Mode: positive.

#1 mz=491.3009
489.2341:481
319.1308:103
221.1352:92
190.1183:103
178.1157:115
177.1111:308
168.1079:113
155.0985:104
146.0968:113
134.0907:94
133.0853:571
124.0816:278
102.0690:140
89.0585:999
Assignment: Tentative composition C28H43O7+. This scan alone may not settle the call. RT 3.8 min.

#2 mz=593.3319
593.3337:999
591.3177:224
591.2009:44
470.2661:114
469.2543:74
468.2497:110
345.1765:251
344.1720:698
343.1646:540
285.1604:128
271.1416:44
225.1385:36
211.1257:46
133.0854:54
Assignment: Ion C33H45N4O6+, likely [M+H]+ of C33H44N4O6; structure open. Likely class: Tetrapyrroles and derivatives. RT 3.8 min.
Peaks: m/z 225.1385 C15H17N2+; m/z 271.1416 C16H19N2O2+; m/z 343.1646 C19H23N2O4+; m/z 469.2543 C28H37O6+; m/z 470.2661 C31H36NO3+; m/z 593.3337 precursor
Ranked candidates for C33H44N4O6 [M+H]+: 12% CCC1=C(C)C(=O)NC1CC1=NC(=Cc2[nH]c(CC3NC(=O)C(CC)C3C)c(C)c2CCC(=O)O)C(CCC(=O)O)=C1C (in silico); 4% CCC=C(C)C(Cc1[nH]c(C=C2N=C(CC3NC(=O)C(C)=C3CC)C(C)=C2CCC(=O)O)c(CCC(=O)O)c1C)NC=O; 84% something else

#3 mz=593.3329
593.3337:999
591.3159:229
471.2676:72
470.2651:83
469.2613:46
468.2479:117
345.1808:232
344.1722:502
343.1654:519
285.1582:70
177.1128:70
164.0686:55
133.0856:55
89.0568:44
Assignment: Ion C33H45N4O6+, likely [M+H]+ of C33H44N4O6; structure open. Likely class: Tetrapyrroles and derivatives. RT 3.9 min.
Peaks: m/z 164.0686 C7H8N4O+•; m/z 285.1582 C17H21N2O2+; m/z 344.1722 C22H22N3O+; m/z 345.1808 C19H25N2O4+; m/z 468.2479 C26H34N3O5+; m/z 471.2676 C26H37N3O5+•; m/z 593.3337 precursor
Ranked candidates for C33H44N4O6 [M+H]+: 12% CCC1=C(C)C(=O)NC1CC1=NC(=Cc2[nH]c(CC3NC(=O)C(CC)C3C)c(C)c2CCC(=O)O)C(CCC(=O)O)=C1C (in silico); 4% CCC=C(C)C(Cc1[nH]c(C=C2N=C(CC3NC(=O)C(C)=C3CC)C(C)=C2CCC(=O)O)c(CCC(=O)O)c1C)NC=O; 84% something else

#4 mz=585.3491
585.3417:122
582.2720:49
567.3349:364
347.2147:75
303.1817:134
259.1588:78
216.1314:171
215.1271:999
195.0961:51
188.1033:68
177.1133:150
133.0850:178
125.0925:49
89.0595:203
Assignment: Ion C27H53O13+, likely [M+H]+ of C27H52O13; structure open. This scan alone may not settle the call. RT 3.9 min.
Peaks: m/z 89.0595 C4H9O2+; m/z 133.0850 C6H13O3+; m/z 215.1271 C11H19O4+; m/z 567.3349 C27H51O12+; m/z 585.3417 precursor
Ranked candidates for C27H52O13 [M+H]+: 7% O=C(O)CCCCCCCC(=O)OCCOCCOCCOCCOCCOCCOCCOCCOCCO (in silico); 5% C#CCOCCOCCOCCOCCOCCOCCOCCOCCOCCOCCOCCOCCO; 88% something else

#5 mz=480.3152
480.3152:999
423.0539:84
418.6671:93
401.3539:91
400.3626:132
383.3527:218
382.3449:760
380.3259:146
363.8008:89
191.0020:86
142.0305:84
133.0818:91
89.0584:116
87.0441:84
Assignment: Ion C27H46NO4S+, likely [M+H]+ of C27H45NO4S; structure open. Likely class: Steroids and steroid derivatives. This scan alone may not settle the call. RT 4.0 min.
Peaks: m/z 87.0441 C4H7O2+; m/z 142.0305 C6H8NOS+; m/z 191.0020 C9H5NO2S+•; m/z 382.3449 C27H44N+; m/z 383.3527 C27H45N+•; m/z 480.3152 precursor

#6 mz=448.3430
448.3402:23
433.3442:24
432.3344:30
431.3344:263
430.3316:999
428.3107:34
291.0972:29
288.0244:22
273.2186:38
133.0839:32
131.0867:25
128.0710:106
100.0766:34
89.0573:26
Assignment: Ion formula C27H46NO4+; adduct and structure open. This scan alone may not settle the call. RT 4.0 min.
Peaks: m/z 128.0710 C6H10NO2+; m/z 430.3316 C27H44NO3+; m/z 448.3402 precursor

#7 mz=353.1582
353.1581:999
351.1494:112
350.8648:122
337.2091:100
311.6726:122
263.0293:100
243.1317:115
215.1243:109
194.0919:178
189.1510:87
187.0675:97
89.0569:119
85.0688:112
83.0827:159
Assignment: Tentative composition C16H26NaO7+. This scan alone may not settle the call. RT 4.0 min.

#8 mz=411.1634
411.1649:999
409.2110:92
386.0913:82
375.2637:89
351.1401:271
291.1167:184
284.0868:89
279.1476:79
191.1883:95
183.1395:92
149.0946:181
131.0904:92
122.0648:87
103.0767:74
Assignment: Precursor loses C2H4O2 to 351.1401. Formula: undetermined. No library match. RT 4.0 min.

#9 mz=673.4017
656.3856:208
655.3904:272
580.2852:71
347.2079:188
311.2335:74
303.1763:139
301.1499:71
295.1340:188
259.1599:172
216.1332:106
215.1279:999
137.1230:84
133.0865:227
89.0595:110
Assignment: Tentative composition C31H61O15+. This scan alone may not settle the call. RT 4.0 min.
Peaks: m/z 89.0595 C4H9O2+; m/z 215.1279 C11H19O4+; m/z 311.2335 C22H31O+; m/z 655.3904 C31H59O14+

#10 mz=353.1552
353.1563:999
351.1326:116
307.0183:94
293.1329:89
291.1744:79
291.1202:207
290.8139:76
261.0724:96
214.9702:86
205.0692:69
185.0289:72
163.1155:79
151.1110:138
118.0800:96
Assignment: Tentative composition C16H26NaO7+. This scan alone may not settle the call. RT 4.0 min.

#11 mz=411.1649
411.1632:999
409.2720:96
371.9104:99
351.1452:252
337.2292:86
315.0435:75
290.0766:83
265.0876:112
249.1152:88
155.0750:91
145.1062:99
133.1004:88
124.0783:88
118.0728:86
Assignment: By mass alone: 133.1004 C10H13+. Formula: undetermined. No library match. RT 4.0 min.

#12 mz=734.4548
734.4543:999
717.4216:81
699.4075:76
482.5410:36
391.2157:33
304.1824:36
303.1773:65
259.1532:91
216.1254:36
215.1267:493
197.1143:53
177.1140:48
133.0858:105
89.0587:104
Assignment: Ion C33H68NO16+, likely [M+NH4]+ of C33H64O16; structure open. RT 4.0 min.
Peaks: m/z 89.0587 C4H9O2+; m/z 133.0858 C6H13O3+; m/z 215.1267 C11H19O4+; m/z 259.1532 C13H23O5+; m/z 303.1773 C15H27O6+; m/z 717.4216 C33H65O16+; m/z 734.4543 precursor
Ranked candidates for C33H64O16 [M+NH4]+: 19% O=C(O)CCCCCCCC(=O)OCCOCCOCCOCCOCCOCCOCCOCCOCCOCCOCCOCCO (in silico); 81% something else

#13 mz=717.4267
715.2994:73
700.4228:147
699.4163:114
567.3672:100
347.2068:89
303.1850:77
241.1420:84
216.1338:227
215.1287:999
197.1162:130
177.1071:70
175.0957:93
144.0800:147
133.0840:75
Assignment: Tentative composition C33H65O16+. This scan alone may not settle the call. RT 4.0 min.

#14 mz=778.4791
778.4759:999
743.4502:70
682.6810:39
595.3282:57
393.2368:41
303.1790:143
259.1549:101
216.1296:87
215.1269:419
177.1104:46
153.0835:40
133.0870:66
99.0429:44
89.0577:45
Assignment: Ion formula C35H72NO17+; adduct and structure open. This scan alone may not settle the call. RT 4.0 min.
Peaks: m/z 99.0429 C5H7O2+; m/z 177.1104 C8H17O4+; m/z 215.1269 C11H19O4+; m/z 259.1549 C16H21NO2+•; m/z 303.1790 C15H27O6+; m/z 778.4759 precursor

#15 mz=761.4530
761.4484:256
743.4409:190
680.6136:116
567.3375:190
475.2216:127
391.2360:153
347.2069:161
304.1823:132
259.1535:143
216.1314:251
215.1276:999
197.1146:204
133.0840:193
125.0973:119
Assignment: Ion C35H69O17+, likely [M+H]+ of C35H68O17; structure open. This scan alone may not settle the call. RT 4.1 min.
Peaks: m/z 215.1276 C11H19O4+; m/z 259.1535 C13H23O5+; m/z 304.1823 C22H24O+•; m/z 347.2069 C17H31O7+; m/z 567.3375 C27H51O12+; m/z 743.4409 C35H67O16+; m/z 761.4484 precursor
Ranked candidates for C35H68O17 [M+H]+: 15% O=C(O)CCCCCCCC(=O)OCCOCCOCCOCCOCCOCCOCCOCCOCCOCCOCCOCCOCCO (in silico); 85% something else

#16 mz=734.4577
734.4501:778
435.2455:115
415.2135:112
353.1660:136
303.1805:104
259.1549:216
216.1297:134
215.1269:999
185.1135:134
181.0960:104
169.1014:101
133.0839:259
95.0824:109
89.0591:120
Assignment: Tentative composition C33H68NO16+. This scan alone may not settle the call. RT 4.1 min.
Peaks: m/z 89.0591 C4H9O2+; m/z 169.1014 C13H13+; m/z 215.1269 C11H19O4+; m/z 259.1549 C16H21NO2+•; m/z 303.1805 C15H27O6+; m/z 415.2135 C17H35O11+; m/z 734.4501 precursor

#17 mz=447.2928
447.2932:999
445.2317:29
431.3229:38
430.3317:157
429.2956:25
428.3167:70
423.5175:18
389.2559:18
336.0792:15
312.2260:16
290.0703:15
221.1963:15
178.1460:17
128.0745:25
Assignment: Tentative composition C21H44NaO8+. This ion alone may not settle the call. RT 4.1 min.

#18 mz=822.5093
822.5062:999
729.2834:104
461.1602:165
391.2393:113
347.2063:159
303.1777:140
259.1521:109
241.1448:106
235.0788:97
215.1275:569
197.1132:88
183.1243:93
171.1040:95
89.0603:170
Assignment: Ion C37H76NO18+, likely [M+NH4]+ of C37H72O18; structure open. This scan alone may not settle the call. RT 4.1 min.
Peaks: m/z 89.0603 C4H9O2+; m/z 171.1040 C12H13N+•; m/z 215.1275 C11H19O4+; m/z 235.0788 C9H15O7+; m/z 241.1448 C16H19NO+•; m/z 259.1521 C13H23O5+; m/z 303.1777 C15H27O6+; m/z 347.2063 C17H31O7+; m/z 391.2393 C30H31+; m/z 822.5062 precursor
Ranked candidates for C37H72O18 [M+NH4]+: 14% O=C(O)CCCCCCCC(=O)OCCOCCOCCOCCOCCOCCOCCOCCOCCOCCOCCOCCOCCOCCO (in silico); 86% something else

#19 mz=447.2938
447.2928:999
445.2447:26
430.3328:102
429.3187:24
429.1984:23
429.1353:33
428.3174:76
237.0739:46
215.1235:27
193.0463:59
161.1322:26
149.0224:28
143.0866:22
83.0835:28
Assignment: By mass alone: 161.1322 C12H17+. Formula: undetermined. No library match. RT 4.1 min.

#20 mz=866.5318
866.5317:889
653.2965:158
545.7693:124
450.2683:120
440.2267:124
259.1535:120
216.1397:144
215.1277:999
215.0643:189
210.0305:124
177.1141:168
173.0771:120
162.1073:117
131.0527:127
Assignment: Ion formula C39H80NO19+; adduct and structure open. This scan alone may not settle the call. RT 4.1 min.

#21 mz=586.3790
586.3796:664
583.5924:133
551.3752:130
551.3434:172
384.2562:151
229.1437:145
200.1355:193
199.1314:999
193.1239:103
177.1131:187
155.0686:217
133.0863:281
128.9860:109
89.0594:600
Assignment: Ion C27H56NO12+, likely [M+NH4]+ of C27H52O12; structure open. This scan alone may not settle the call. RT 4.1 min.
Peaks: m/z 89.0594 C4H9O2+; m/z 133.0863 C6H13O3+; m/z 155.0686 C8H11O3+; m/z 177.1131 C11H15NO+•; m/z 199.1314 C11H19O3+; m/z 229.1437 C12H21O4+; m/z 384.2562 C17H38NO8+; m/z 551.3434 C27H51O11+; m/z 586.3796 precursor

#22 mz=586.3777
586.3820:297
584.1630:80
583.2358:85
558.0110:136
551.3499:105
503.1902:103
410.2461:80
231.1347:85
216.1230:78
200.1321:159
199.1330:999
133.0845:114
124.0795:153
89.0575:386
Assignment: Ion C27H56NO12+, likely [M+NH4]+ of C27H52O12; structure open. This scan alone may not settle the call. RT 4.2 min.
Peaks: m/z 133.0845 C6H13O3+; m/z 199.1330 C11H19O3+; m/z 216.1230 C10H18NO4+; m/z 586.3820 precursor

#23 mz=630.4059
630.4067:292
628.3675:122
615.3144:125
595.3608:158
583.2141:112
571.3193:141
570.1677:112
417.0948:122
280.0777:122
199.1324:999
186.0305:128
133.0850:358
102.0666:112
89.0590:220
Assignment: Ion C29H60NO13+, likely [M+NH4]+ of C29H56O13; structure open. This scan alone may not settle the call. RT 4.2 min.
Peaks: m/z 89.0590 C4H9O2+; m/z 133.0850 C6H13O3+; m/z 186.0305 C11H6O3+•; m/z 199.1324 C11H19O3+; m/z 630.4067 precursor

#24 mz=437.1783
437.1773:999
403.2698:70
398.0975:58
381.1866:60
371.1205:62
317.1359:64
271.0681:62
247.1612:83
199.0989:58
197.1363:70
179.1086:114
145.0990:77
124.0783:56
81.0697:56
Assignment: Ion formula C20H30NaO9+; adduct and structure open. This scan alone may not settle the call. RT 4.2 min.

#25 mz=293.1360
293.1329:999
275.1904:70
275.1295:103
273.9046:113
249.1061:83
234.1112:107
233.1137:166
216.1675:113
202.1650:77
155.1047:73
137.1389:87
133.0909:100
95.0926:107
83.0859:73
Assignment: Tentative composition C14H22NaO5+. RT 4.2 min.

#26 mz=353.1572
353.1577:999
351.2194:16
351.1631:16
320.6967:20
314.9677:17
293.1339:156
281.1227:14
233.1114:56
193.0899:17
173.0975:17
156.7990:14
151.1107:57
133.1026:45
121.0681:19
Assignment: Tentative composition C16H26NaO7+. RT 4.2 min.

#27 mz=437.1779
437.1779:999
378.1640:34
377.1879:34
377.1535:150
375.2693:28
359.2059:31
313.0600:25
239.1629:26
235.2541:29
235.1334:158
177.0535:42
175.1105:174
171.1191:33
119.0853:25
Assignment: Ion formula C20H30NaO9+; adduct and structure open. RT 4.3 min.

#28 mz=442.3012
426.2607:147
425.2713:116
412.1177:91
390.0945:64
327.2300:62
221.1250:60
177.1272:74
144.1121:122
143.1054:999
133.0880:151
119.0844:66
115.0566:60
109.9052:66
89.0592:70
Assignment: Tentative composition C20H44NO9+. This ion alone may not settle the call. RT 4.3 min.
Peaks: m/z 89.0592 C4H9O2+; m/z 119.0844 C9H11+; m/z 143.1054 C8H15O2+; m/z 177.1272 C12H17O+; m/z 425.2713 C20H41O9+

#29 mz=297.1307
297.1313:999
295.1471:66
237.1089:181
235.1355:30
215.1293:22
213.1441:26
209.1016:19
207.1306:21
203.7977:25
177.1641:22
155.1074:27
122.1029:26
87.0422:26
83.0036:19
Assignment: Tentative composition C13H22NaO6+. RT 4.3 min.

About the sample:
Source: Homo sapiens
Mass spectrometer: maXis
Study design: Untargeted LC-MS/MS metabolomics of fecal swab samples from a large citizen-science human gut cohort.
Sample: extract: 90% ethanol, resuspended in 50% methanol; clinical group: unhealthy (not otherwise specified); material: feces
Title: AmericanGut3K dataset
Tags: Fecal
